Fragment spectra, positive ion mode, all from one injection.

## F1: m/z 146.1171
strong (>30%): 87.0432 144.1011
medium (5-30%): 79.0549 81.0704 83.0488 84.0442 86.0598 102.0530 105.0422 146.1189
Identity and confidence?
Ion formula C7H16NO2+; adduct and structure open. Eluted at 17 s.

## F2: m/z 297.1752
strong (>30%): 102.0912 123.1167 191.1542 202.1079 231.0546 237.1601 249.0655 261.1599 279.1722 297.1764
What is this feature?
No formula scored well. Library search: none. Eluted at 176 s.

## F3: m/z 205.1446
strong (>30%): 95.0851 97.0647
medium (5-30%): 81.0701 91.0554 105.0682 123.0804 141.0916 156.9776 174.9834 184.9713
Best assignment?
Ion C10H21O4+, likely [M+H]+ of C10H20O4; structure open. Confidence 0.88. Eluted at 188 s.
Peak formulas, by exact mass: 81.0701: C6H9+ (C4H12O4 lost); 91.0554: C7H7+ (C3H14O4 lost); 95.0851: C7H11+ (C3H10O4 lost); 97.0647: C6H9O+ (C4H12O3 lost); 105.0682: C8H9+ (C2H12O4 lost); 123.0804: C8H11O+ (C2H10O3 lost); 141.0916: C8H13O2+ (C2H8O2 lost)

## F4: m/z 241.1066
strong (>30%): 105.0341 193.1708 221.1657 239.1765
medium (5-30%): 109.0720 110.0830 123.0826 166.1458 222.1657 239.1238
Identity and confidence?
No formula scored well. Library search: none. Eluted at 196 s.

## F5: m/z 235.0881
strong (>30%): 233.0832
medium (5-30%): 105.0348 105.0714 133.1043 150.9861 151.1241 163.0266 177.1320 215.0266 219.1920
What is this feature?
By mass alone: 151.1241 C9H15N2+. No formula scored well. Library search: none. Eluted at 223 s.

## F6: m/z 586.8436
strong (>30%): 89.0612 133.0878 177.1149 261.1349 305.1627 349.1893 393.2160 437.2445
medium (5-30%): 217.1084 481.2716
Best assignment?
By mass alone: 89.0612 C4H9O2+. Commonly read as 89.0612 (polyethylene glycol unit), though other structures fit. No formula scored well. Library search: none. Eluted at 225 s.

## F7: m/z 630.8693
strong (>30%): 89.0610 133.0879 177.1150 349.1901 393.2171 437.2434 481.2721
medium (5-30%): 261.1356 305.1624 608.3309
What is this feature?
By mass alone: 89.0610 C4H9O2+. Commonly read as 89.0610 (polyethylene glycol unit), though other structures fit. No formula scored well. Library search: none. Eluted at 229 s.

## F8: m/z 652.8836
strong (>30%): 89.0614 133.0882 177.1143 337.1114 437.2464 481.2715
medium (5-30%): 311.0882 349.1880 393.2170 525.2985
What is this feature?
By mass alone: 89.0614 C4H9O2+. Commonly read as 89.0614 (polyethylene glycol unit), though other structures fit. No formula scored well. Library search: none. Eluted at 232 s.

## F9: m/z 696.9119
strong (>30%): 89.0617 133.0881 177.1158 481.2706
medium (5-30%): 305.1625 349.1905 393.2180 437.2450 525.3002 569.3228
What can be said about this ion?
By mass alone: 89.0617 C4H9O2+. Commonly read as 89.0617 (polyethylene glycol unit), though other structures fit. No formula scored well. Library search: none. Eluted at 235 s.

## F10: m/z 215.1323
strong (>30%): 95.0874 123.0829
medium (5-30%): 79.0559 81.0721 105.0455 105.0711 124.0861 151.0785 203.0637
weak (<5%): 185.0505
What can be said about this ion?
By mass alone: 95.0874 C7H11+, 79.0559 C6H7+. No formula scored well. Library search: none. Eluted at 238 s.

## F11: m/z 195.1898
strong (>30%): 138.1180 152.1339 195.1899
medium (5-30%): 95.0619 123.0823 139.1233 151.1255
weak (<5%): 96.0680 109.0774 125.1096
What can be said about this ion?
No formula scored well. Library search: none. Eluted at 238 s.

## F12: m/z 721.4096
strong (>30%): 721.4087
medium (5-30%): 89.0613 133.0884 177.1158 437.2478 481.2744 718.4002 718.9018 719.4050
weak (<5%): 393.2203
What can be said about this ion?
By mass alone: 89.0613 C4H9O2+. Commonly read as 89.0613 (polyethylene glycol unit), though other structures fit. No formula scored well. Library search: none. Eluted at 239 s.

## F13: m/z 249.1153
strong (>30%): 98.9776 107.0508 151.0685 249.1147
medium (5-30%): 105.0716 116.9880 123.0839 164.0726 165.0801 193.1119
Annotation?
No formula scored well. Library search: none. Eluted at 249 s.

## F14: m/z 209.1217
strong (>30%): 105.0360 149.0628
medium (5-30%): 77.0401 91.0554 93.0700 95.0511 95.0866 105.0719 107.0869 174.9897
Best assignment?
By mass alone: 95.0511 C6H7O+. Tentative formulas, best first: C9H21O3S+ 0.32. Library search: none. Eluted at 249 s.

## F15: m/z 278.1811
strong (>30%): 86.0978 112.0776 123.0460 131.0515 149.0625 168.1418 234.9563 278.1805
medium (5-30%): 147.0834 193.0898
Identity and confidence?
By mass alone: 86.0978 C5H12N+. Commonly read as 86.0978 (leucine or isoleucine immonium), though other structures fit. Tentative formulas, best first: C13H28NO3S+ 0.38. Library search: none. Eluted at 257 s.

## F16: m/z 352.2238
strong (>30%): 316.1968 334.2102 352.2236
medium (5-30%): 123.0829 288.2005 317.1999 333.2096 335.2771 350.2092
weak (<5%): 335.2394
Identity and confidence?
Tentative composition C16H31N3NaO4+. The call may need more than this one scan. Confidence 0.53. Eluted at 262 s.
Peak formulas, by exact mass: 334.2102: C16H29N3NaO3+ (H2O lost); 352.2236: C16H31N3NaO4+ precursor

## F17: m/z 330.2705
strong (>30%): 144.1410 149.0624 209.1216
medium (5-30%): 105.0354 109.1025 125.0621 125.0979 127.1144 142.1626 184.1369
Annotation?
By mass alone: 125.0979 C8H13O+, 109.1025 C8H13+. No formula scored well. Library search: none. Eluted at 263 s.

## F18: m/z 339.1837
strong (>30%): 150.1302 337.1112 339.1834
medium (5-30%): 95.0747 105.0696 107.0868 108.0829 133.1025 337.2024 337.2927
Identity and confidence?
By mass alone: 107.0868 C8H11+. No formula scored well. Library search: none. Eluted at 296 s.

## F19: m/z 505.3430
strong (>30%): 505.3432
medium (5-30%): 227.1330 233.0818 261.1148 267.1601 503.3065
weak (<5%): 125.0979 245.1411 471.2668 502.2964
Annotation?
By mass alone: 125.0979 C8H13O+. No formula scored well. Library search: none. Eluted at 297 s.

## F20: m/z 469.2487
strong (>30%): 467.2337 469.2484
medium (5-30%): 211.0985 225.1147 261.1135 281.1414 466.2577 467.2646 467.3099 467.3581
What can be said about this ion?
No formula scored well. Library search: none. Eluted at 302 s.

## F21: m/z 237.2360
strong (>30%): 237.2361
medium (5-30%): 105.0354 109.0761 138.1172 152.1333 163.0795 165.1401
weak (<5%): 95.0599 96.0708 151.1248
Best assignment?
By mass alone: 165.1401 C10H17N2+, 151.1248 C9H15N2+. No formula scored well. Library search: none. Eluted at 305 s.

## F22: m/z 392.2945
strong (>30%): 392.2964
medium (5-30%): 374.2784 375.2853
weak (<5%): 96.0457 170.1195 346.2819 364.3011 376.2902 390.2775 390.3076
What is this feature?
Neutral losses: CO to 364.3011. By mass alone: 170.1195 C9H16NO2+. No formula scored well. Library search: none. Eluted at 308 s.

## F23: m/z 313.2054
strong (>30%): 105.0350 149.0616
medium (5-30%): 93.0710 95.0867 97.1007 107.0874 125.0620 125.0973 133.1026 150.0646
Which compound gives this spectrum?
By mass alone: 107.0874 C8H11+, 97.1007 C7H13+, 95.0867 C7H11+, 93.0710 C7H9+. No formula scored well. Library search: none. Eluted at 315 s.

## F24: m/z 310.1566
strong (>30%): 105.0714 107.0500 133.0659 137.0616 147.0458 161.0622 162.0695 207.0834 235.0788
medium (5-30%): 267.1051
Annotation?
Tentative formulas, best first: C17H25ClNO2+ 0.10. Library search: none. Eluted at 320 s.

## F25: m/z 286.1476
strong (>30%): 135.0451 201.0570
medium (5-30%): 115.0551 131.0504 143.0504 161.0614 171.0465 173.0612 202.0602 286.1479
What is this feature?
Ion formula C17H20NO3+; adduct and structure open. Eluted at 331 s.

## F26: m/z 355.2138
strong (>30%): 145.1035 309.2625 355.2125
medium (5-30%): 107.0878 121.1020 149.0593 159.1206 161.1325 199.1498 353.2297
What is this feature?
By mass alone: 121.1020 C9H13+. No formula scored well. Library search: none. Eluted at 341 s.

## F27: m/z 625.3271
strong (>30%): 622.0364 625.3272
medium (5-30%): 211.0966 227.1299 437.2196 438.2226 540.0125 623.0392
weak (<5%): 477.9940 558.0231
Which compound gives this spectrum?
Tentative composition C30H50NaO12+. A better scan would help confirm this. Eluted at 347 s.

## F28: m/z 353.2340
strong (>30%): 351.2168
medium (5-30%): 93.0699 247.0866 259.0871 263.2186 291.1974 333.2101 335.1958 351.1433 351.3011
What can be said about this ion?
Tentative formulas, best first: C21H29N4O+ 0.11. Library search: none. Eluted at 353 s.

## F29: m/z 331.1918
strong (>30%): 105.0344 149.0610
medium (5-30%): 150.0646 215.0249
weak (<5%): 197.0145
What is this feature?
[M+Na]+ of C18H28O4; best candidate, uncertain: 2-(2-heptoxyethoxy)ethyl benzoate, CCCCCCCOCCOCCOC(=O)c1ccccc1. Confidence 0.58. Eluted at 356 s.
Possible structures for C18H28O4 [M+Na]+ (probability): 2-(2-heptoxyethoxy)ethyl benzoate, CCCCCCCOCCOCCOC(=O)c1ccccc1 (0.58); none of these (0.42)
Peak formulas, by exact mass: 105.0344: C7H5O+; 149.0610: C9H9O2+ (C9H19NaO2 lost)

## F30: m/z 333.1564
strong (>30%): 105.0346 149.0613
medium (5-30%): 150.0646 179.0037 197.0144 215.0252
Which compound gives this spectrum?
Tentative formulas, best first: C14H26N2O5P+ 0.11. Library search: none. Eluted at 362 s.

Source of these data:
Species: Homo sapiens
Instrument: impact
Material: Urine
Method: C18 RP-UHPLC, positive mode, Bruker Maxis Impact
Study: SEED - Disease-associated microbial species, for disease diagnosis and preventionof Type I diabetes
Tags: SEED Grants, GNPS, Metabolomics, Type 1 Diabetes
